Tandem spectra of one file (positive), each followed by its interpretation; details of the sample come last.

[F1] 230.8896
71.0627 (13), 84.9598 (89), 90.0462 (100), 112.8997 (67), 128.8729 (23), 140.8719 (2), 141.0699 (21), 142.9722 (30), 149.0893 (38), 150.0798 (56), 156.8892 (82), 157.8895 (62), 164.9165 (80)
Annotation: Likely inorganic or metal-containing ion. Estimated probability 0.65. Observed at 1.5 min.

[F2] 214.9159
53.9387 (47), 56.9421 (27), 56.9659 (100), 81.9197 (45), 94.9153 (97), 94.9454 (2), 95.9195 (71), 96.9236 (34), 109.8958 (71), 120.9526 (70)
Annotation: Likely inorganic or metal-containing ion. Estimated probability 0.65. Observed at 1.5 min.

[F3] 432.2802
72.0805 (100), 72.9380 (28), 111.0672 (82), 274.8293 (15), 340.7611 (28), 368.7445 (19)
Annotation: Composition C18H42NO10+; not identified further. Class: Organooxygen compounds. A better scan would help confirm this. Estimated probability 0.93. Observed at 1.5 min.

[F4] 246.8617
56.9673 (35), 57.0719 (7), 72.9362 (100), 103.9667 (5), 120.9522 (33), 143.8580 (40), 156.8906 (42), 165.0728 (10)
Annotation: Likely inorganic or metal-containing ion. Estimated probability 0.65. Observed at 1.5 min.

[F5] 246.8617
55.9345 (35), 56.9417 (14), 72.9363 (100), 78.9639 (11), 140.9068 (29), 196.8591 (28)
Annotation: Likely inorganic or metal-containing ion. Estimated probability 0.80. Observed at 1.5 min.

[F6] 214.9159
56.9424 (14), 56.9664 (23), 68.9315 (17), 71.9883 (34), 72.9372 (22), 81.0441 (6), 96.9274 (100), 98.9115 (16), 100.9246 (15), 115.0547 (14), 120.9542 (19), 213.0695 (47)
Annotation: Likely inorganic or metal-containing ion. Estimated probability 0.65. Observed at 1.5 min.

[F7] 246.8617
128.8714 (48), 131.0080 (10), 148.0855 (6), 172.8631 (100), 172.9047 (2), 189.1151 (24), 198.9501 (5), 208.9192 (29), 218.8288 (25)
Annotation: Likely inorganic or metal-containing ion. Estimated probability 0.65. Observed at 1.5 min.

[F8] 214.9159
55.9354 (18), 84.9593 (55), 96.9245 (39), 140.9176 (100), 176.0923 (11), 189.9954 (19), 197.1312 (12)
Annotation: Likely inorganic or metal-containing ion. Estimated probability 0.80. Observed at 1.5 min.

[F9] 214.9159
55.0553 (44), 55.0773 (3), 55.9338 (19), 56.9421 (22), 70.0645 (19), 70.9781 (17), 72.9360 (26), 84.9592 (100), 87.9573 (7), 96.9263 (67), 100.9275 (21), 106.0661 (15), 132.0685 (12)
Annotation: Likely inorganic or metal-containing ion. Estimated probability 0.65. Observed at 1.5 min.

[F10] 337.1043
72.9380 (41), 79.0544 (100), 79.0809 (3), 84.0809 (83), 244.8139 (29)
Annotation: Low-mass fragments fit 84.0809 C5H10N+, 79.0544 C6H7+. Observed at 1.6 min.

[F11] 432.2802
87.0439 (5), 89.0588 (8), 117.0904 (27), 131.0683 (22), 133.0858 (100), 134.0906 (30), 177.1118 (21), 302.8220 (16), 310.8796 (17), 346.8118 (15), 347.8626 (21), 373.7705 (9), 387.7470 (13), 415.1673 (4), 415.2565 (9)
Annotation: Best ion formula, uncertain: C18H42NO10+. Estimated probability 0.73. Observed at 1.6 min.
Annotated peaks: 87.0439 = C4H7O2+; 89.0588 = C4H9O2+; 117.0904 = C6H13O2+; 133.0858 = C6H13O3+; 177.1118 = C8H17O4+

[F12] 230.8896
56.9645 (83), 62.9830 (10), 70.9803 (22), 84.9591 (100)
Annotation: Likely inorganic or metal-containing ion. Estimated probability 0.65. Observed at 1.6 min.

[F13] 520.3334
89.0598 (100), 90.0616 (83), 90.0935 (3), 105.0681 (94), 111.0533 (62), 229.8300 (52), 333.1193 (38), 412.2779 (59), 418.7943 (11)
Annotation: [M+NH4]+ of C22H46O12, probably undecaethylene glycol, OCCOCCOCCOCCOCCOCCOCCOCCOCCOCCOCCO. Much of the strong signal is not assigned to this ion. Observed at 1.6 min.

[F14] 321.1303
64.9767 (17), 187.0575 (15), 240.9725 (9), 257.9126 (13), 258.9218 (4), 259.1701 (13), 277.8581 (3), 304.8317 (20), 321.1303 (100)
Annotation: Best ion formula, uncertain: C15H22NaO6+. A better scan would help confirm this. Observed at 1.6 min.

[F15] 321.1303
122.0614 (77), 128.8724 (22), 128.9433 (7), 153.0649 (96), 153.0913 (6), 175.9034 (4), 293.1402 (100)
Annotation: Best ion formula, uncertain: C15H22NaO6+. A better scan would help confirm this. Much of the strong signal is not assigned to this ion. Observed at 1.6 min.

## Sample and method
Organism or sample type: Tolypocladium inflatum
Mass spectrometer: 6545 Q-TOF LC/MS
Preparation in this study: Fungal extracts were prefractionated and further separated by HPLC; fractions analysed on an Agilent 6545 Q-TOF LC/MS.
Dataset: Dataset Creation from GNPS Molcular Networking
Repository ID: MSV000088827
